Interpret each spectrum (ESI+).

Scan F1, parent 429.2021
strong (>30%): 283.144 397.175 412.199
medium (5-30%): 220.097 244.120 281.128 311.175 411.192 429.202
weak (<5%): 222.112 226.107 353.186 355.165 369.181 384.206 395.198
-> Best ion formula, uncertain: C23H29N2O6+. Confidence 0.77. Elutes at 5.1 min.
Peaks: 429.202 = C23H29N2O6+ (precursor) | 412.199 = C23H28N2O5+• | 411.192 = C23H27N2O5+ (loss of H2O) | 397.175 = C22H25N2O5+ (loss of CH4O) | 369.181 = C21H25N2O4+ (loss of C2H4O2) | 311.175 = C19H23N2O2+ | 283.144 = C17H19N2O2+ | 281.128 = C17H17N2O2+ | 220.097 = C12H14NO3+

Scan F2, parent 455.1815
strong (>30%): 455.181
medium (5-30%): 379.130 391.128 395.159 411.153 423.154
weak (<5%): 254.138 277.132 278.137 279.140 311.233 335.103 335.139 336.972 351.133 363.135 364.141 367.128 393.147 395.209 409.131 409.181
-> C24H27N2O7+; most likely C24H26N2O7 as [M+H]+. No structure assigned. Confidence 0.77. Elutes at 5.1 min.
Peaks: 455.181 = C24H27N2O7+ (precursor) | 423.154 = C23H23N2O6+ (loss of CH4O) | 411.153 = C22H23N2O6+ (loss of C2H4O) | 395.159 = C22H23N2O5+ (loss of C2H4O2) | 391.128 = C22H19N2O5+ (loss of C2H8O2) | 379.130 = C21H19N2O5+ (loss of C3H8O2) | 367.128 = C20H19N2O5+ (loss of C4H8O2) | 363.135 = C21H19N2O4+ (loss of C3H8O3) | 335.139 = C20H19N2O3+ | 277.132 = C18H17N2O+

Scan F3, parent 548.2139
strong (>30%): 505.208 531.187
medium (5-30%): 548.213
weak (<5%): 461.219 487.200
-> Precursor loses NH3 to 531.187, HNCO to 505.208. Elutes at 5.1 min.

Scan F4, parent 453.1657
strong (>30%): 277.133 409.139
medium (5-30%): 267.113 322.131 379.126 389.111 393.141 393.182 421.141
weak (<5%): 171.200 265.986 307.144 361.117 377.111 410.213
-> Precursor loses CH4O to 421.141, C6H8O6 to 277.133. Elutes at 5.2 min.

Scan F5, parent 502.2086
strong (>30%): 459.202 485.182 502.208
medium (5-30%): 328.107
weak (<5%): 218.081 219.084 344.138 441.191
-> Tentatively CC(C)(C(=O)NC(N)=O)C1c2ccccc2Oc2nc(-c3ccc(C(=O)N4CCOCC4)nc3)ccc21 or a related isomer (C27H27N5O5, [M+H]+). Confidence 0.50. Elutes at 5.2 min.
Chance of each structure for C27H27N5O5 [M+H]+: CC(C)(C(=O)NC(N)=O)C1c2ccccc2Oc2nc(-c3ccc(C(=O)N4CCOCC4)nc3)ccc21, p=0.39 | something else, p=0.61
Peaks: 502.208 = C27H28N5O5+ (precursor) | 485.182 = C27H25N4O5+ (loss of NH3) | 459.202 = C26H27N4O4+ (loss of HNCO) | 441.191 = C26H25N4O3+ (loss of CH3NO2) | 328.107 = C20H14N3O2+

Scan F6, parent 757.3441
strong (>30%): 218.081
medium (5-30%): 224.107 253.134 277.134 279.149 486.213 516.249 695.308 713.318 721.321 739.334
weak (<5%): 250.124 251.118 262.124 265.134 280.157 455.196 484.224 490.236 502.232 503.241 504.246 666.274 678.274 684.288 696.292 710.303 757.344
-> Precursor loses H2O to 739.334, 2 H2O to 721.321. Formula candidates: C41H49N4O10+, score 0.21. Elutes at 5.2 min.

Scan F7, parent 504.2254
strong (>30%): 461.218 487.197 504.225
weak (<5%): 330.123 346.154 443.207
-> Unknown. Elutes at 5.2 min.

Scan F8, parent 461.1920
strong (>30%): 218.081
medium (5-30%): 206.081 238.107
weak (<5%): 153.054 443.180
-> Ion formula C23H29N2O8+; adduct and structure open. A better scan would help confirm this. Confidence 0.96. Elutes at 5.3 min.
Peaks: 238.107 = C12H16NO4+ | 218.081 = C12H12NO3+ | 206.081 = C11H12NO3+ | 153.054 = C8H9O3+

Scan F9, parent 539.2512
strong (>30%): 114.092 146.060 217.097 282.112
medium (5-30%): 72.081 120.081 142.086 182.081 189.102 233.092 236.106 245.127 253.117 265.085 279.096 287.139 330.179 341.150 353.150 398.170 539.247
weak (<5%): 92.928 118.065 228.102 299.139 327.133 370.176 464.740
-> Fragments with one fitting formula: 120.081 C8H10N+, 114.092 C6H12NO+, 72.081 C4H10N+. Elutes at 5.4 min.

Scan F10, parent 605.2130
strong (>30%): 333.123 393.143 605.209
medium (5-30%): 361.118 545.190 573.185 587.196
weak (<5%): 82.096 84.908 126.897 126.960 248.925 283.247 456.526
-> Precursor loses C2H4O2 to 545.190. Formula candidates: C32H33N2O10+, score 0.14. Elutes at 5.4 min.

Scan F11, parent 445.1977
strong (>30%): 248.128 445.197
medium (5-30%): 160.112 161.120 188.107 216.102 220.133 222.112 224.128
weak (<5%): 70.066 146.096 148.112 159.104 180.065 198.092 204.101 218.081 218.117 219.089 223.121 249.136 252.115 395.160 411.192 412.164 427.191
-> Formula candidates: C23H29N2O7+, score 0.56. If right, neutral C23H28N2O7, [M+H]+. Under C23H29N2O7+: peaks explained: 248.128 C14H18NO3+, 224.128 C12H18NO3+, 222.112 C12H16NO3+, 220.133 C13H18NO2+, 216.102 C13H14NO2+, 188.107 C12H14NO+, 160.112 C11H14N+. Elutes at 5.4 min.

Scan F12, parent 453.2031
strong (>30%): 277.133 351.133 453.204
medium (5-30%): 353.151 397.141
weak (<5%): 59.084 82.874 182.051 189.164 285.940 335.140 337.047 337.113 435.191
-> C25H29N2O6+; most likely C25H28N2O6 as [M+H]+. No structure assigned. A better scan would help confirm this. Confidence 0.70. Elutes at 5.5 min.
Peaks: 453.204 = C25H29N2O6+ (precursor) | 435.191 = C25H27N2O5+ (loss of H2O) | 397.141 = C21H21N2O6+ (loss of C4H8) | 353.151 = C20H21N2O4+ | 351.133 = C20H19N2O4+ | 335.140 = C20H19N2O3+ | 277.133 = C18H17N2O+ | 189.164 = C14H21+

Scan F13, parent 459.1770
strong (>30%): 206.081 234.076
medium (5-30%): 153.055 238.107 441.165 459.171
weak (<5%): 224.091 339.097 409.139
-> Precursor loses H2O to 441.165. Formula candidates: C23H27N2O8+, score 0.65. If right, neutral C23H26N2O8, [M+H]+. Under C23H27N2O8+: peaks explained: 441.165 C23H25N2O7+, 409.139 C22H21N2O6+, 238.107 C12H16NO4+, 234.076 C12H12NO4+, 206.081 C11H12NO3+, 153.055 C8H9O3+. Elutes at 5.5 min.

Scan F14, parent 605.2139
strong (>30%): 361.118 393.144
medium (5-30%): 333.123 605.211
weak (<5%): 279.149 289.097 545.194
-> Best ion formula, uncertain: C30H35O13+. What was isolated is the M+2 isotope of that ion. Elutes at 5.5 min.

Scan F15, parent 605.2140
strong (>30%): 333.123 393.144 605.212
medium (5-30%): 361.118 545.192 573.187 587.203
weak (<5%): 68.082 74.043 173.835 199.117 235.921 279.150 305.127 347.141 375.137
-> Precursor loses H2O to 587.203, CH4O to 573.187, C2H4O2 to 545.192. Formula candidates: C32H33N2O10+, score 0.36. Elutes at 5.5 min.

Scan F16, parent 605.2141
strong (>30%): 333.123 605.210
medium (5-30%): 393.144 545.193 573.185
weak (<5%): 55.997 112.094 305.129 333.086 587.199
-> Best ion formula, uncertain: C30H35O13+. What was isolated is the M+2 isotope of that ion. Elutes at 5.6 min.

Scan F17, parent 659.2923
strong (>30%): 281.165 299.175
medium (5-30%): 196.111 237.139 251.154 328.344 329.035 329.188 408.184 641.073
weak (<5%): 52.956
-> Ion formula C31H47O15+; adduct and structure open. A better scan would help confirm this. Some main peaks are unassigned, so the spectrum may be mixed. Elutes at 5.6 min.

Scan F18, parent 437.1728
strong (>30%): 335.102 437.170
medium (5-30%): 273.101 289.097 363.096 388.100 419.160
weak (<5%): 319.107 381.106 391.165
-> Formula candidates: C24H25N2O6+, score 0.58. If right, neutral C24H24N2O6, [M+H]+. Under C24H25N2O6+: assigned ions: 419.160 C24H23N2O5+, 363.096 C20H15N2O5+, 335.102 C19H15N2O4+, 289.097 C18H13N2O2+, 273.101 C18H13N2O+. Elutes at 5.7 min.

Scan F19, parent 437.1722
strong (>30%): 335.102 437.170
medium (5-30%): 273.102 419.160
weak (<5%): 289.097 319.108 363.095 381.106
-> Formula candidates: C24H25N2O6+, score 0.50. If right, neutral C24H24N2O6, [M+H]+. Under C24H25N2O6+: peaks explained: 419.160 C24H23N2O5+, 335.102 C19H15N2O4+, 289.097 C18H13N2O2+, 273.102 C18H13N2O+. Elutes at 5.7 min.

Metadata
Organism: Ochrosia elliptica
Mass spectrometer: Orbitrap Fusion
Study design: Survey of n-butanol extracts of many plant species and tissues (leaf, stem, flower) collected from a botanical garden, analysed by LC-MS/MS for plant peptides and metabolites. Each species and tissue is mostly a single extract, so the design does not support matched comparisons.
Setting: botanical garden, adult live plants
Material: stem
Project: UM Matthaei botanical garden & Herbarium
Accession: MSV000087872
